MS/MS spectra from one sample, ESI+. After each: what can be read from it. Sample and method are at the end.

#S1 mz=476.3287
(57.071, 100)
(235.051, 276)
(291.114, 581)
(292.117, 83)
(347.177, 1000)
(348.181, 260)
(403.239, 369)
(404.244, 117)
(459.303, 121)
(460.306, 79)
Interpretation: Best ion formula, uncertain: C28H47NO3P+. This scan alone may not settle the call. Eluted at 7.5 min.

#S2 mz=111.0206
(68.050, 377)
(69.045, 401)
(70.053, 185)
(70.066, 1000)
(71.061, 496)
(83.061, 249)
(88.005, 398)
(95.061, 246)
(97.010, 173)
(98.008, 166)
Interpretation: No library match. No formula scored well. Eluted at 7.7 min.

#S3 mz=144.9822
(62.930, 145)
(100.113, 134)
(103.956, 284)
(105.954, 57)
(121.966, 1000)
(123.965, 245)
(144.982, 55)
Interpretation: Likely inorganic or metal-containing ion. Eluted at 7.8 min.

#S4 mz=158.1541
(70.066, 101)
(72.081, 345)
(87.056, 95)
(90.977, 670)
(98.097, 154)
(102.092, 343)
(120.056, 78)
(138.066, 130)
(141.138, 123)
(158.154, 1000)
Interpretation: Fragments: 102.092 C5H12NO+, 98.097 C6H12N+, 72.081 C4H10N+, 70.066 C4H8N+. Ion C9H20NO+, likely [M+H]+ of C9H19NO; structure open. Eluted at 7.4 min.

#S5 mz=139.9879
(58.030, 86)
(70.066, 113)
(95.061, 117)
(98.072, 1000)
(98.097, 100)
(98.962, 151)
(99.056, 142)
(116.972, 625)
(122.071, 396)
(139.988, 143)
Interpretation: Likely inorganic or metal-containing ion. This scan alone may not settle the call. Eluted at 7.5 min.

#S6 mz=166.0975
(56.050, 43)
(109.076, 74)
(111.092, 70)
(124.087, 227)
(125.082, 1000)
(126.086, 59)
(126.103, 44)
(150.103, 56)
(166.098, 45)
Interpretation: Composition C8H12N3O+; not identified further. This scan alone may not settle the call. Eluted at 7.6 min.

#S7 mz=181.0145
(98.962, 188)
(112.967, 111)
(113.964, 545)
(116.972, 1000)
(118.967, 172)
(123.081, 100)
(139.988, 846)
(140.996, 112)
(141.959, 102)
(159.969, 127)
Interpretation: Likely inorganic or metal-containing ion. Eluted at 7.3 min.

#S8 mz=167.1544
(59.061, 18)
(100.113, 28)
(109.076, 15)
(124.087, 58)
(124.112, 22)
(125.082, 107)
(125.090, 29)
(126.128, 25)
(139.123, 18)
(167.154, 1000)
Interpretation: Best ion formula, uncertain: C10H19N2+. This scan alone may not settle the call. Eluted at 7.3 min.

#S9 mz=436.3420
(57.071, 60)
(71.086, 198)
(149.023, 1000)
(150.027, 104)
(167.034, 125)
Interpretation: Assigned ions: 167.034 C8H7O4+, 149.023 C8H5O3+, 71.086 C5H11+. Ion C26H46NO4+, likely [M+NH4]+ of C26H42O4; structure open. Likely class: Benzene and substituted derivatives. Eluted at 7.5 min.
Possible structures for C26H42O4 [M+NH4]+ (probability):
  Dinonyl phthalate, CCCCCCCCCOC(=O)c1ccccc1C(=O)OCCCCCCCCC (0.11)
  Octyl decyl phthalate, CCCCCCCCCCOC(=O)c1ccccc1C(=O)OCCCCCCCC (0.05)
  1-O-heptyl 2-O-undecyl benzene-1,2-dicarboxylate, CCCCCCCCCCCOC(=O)c1ccccc1C(=O)OCCCCCCC (0.04)
  bis(2-ethylheptyl) benzene-1,2-dicarboxylate, CCCCCC(CC)COC(=O)c1ccccc1C(=O)OCC(CC)CCCCC (0.03)
  something else (0.77)

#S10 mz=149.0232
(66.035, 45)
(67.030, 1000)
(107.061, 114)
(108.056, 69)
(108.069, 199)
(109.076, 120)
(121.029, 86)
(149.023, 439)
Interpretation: Composition C8H5O3+; not identified further. This scan alone may not settle the call. Some main peaks are unassigned, so the spectrum may be mixed. Eluted at 7.5 min.

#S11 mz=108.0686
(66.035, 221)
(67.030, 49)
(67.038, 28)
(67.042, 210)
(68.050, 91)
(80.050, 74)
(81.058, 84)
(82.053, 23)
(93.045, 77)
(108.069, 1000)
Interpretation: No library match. No formula scored well. Mass differences fit HCN to 81.058. Fragments with one fitting formula: 93.045 C5H5N2+, 80.050 C5H6N+. Eluted at 7.8 min.

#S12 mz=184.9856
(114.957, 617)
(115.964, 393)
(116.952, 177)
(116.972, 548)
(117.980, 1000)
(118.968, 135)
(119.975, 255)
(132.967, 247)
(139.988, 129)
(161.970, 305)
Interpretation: Likely inorganic or metal-containing ion. This scan alone may not settle the call. Eluted at 7.3 min.

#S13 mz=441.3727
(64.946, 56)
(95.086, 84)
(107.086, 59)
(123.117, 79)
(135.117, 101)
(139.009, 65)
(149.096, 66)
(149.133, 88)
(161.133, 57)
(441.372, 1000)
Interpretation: Main product ions: 149.133 C11H17+, 135.117 C10H15+, 95.086 C7H11+. Best ion formula, uncertain: C30H49O2+. Eluted at 7.4 min.
Possible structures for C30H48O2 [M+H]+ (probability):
  Betulinaldehyde, C=C(C)C1CCC2(C=O)CCC3(C)C(CCC4C5(C)CCC(O)C(C)(C)C5CCC43C)C12 (0.13)
  betulone, C=C(C)C1CCC2(CO)CCC3(C)C(CCC4C5(C)CCC(=O)C(C)(C)C5CCC43C)C12 (0.06)
  Resinone, C=C(C)C1CCC2(C)C(O)CC3(C)C(CCC4C5(C)CCC(=O)C(C)(C)C5CCC43C)C12 (0.04)
  something else (0.77)

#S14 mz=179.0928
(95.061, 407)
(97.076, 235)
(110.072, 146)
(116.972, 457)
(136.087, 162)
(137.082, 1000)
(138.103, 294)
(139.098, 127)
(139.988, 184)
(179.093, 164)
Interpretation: Assigned ions: 137.082 C6H9N4+, 97.076 C5H9N2+, 95.061 C5H7N2+. Ion C8H11N4O+, likely [M+H]+ of C8H10N4O; structure open. Eluted at 7.7 min.

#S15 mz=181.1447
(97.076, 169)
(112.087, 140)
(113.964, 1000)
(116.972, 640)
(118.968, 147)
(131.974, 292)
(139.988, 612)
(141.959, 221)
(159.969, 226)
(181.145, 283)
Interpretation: Composition C9H17N4+; not identified further. Another ion of the same compound would help confirm this. Some main peaks are unassigned, so the spectrum may be mixed. Eluted at 7.8 min.

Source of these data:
Sample origin: Homo sapiens
Instrument: Q Exactive
Study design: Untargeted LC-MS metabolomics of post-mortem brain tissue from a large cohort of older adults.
Material: brain tissue
Title: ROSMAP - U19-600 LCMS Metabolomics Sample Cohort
Keywords: brain
